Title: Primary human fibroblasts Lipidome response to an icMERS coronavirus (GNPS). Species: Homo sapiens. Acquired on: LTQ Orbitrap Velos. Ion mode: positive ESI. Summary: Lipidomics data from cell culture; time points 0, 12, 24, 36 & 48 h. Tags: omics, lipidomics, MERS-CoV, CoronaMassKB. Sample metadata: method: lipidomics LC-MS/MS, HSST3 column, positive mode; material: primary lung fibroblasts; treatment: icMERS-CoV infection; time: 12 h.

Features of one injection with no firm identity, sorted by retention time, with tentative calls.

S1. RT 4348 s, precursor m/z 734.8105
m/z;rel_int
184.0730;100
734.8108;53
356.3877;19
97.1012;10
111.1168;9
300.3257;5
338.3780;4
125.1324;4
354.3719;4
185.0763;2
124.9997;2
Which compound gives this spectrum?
Small ions: 111.1168 C8H15+, 97.1012 C7H13+.

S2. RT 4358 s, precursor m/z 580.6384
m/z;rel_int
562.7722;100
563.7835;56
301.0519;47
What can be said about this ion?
The ion is C39H82NO+. A better scan would help confirm this.

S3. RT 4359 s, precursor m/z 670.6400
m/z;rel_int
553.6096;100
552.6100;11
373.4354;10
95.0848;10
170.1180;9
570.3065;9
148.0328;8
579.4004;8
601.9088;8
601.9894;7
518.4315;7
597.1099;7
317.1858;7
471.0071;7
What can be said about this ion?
Likely inorganic or metal-containing ion. Estimated probability 0.80.

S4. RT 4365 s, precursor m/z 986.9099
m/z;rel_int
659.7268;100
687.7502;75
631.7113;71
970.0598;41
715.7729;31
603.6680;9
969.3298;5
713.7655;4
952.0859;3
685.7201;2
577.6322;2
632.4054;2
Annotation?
Tentative composition C63H120NO6+. Estimated probability 0.79.
Annotated peaks: m/z 631.7113 C45H91+; m/z 715.7729 C50H99O+

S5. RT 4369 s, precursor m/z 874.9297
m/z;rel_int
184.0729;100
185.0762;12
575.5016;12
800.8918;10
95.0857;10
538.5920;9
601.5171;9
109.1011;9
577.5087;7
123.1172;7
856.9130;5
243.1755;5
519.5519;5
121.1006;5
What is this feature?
Small ions: 123.1172 C9H15+, 109.1011 C8H13+, 95.0857 C7H11+.

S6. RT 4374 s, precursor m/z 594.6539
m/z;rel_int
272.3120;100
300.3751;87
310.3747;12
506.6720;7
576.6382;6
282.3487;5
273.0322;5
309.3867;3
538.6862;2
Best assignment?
The ion is C40H84NO+. A better scan would help confirm this. Some main peaks are unassigned, so the spectrum may be mixed.

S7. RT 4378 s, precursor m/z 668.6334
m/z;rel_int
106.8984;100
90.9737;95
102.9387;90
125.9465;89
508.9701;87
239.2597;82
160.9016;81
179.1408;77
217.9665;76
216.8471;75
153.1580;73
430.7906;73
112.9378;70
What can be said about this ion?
Tentative composition C45H82NO2+. A better scan would help confirm this.

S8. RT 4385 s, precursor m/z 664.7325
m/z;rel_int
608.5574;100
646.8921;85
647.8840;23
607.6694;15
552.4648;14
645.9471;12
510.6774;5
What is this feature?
Likely inorganic or metal-containing ion. Estimated probability 0.80.

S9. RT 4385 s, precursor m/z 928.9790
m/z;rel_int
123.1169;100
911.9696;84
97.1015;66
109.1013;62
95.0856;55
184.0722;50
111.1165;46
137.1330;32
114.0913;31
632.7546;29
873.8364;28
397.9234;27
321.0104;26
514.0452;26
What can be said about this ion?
Small ions: 137.1330 C10H17+, 123.1169 C9H15+, 111.1165 C8H15+, 109.1013 C8H13+, 97.1015 C7H13+, 95.0856 C7H11+.

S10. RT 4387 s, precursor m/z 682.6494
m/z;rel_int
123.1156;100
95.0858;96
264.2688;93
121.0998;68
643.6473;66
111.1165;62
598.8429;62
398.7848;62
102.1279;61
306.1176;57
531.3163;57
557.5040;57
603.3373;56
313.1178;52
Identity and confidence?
Tentative composition C46H84NO2+. Estimated probability 0.74.
Annotated peaks: m/z 95.0858 C7H11+; m/z 111.1165 C8H15+; m/z 121.0998 C9H13+; m/z 123.1156 C9H15+; m/z 264.2688 C18H34N+

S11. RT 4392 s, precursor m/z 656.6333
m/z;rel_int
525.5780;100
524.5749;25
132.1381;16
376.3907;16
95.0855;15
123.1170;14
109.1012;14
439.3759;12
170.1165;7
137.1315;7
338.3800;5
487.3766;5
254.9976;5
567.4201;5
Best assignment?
Tentative composition C44H82NO2+. A better scan would help confirm this.

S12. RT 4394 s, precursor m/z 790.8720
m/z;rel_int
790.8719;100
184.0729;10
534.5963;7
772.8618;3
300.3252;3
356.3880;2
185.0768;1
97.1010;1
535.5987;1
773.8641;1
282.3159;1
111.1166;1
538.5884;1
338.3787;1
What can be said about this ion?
Neutral losses: H2O to 772.8618. Small ions: 111.1166 C8H15+, 97.1010 C7H13+.

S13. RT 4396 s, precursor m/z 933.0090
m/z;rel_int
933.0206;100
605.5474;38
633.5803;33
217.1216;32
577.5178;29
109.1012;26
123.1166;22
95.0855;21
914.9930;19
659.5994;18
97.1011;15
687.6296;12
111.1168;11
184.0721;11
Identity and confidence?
Small ions: 111.1168 C8H15+, 109.1012 C8H13+, 97.1011 C7H13+, 95.0855 C7H11+.

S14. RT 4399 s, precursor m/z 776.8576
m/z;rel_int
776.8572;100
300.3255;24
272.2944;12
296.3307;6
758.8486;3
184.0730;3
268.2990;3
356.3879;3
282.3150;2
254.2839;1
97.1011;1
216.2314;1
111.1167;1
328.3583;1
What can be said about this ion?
Neutral losses: H2O to 758.8486. Small ions: 97.1011 C7H13+.

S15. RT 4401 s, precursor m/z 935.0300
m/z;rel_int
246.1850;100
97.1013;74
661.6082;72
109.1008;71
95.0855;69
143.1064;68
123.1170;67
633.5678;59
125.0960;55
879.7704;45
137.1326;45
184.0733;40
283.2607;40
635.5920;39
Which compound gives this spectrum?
Small ions: 137.1326 C10H17+, 123.1170 C9H15+, 97.1013 C7H13+, 95.0855 C7H11+.
